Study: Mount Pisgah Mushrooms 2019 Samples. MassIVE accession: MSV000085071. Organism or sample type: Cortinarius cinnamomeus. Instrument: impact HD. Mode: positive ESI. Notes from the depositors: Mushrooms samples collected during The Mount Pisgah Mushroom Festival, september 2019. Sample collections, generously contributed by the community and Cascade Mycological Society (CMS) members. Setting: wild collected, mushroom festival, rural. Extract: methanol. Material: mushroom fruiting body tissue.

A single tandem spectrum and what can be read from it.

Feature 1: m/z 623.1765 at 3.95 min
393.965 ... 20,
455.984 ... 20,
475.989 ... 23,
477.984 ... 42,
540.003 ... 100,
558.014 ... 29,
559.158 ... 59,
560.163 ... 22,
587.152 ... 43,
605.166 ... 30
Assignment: Mass differences fit H2O to 605.166, 2 H2O to 587.152, CH2O2 + H2O to 559.158. Best ion formula, uncertain: C32H31O13+.
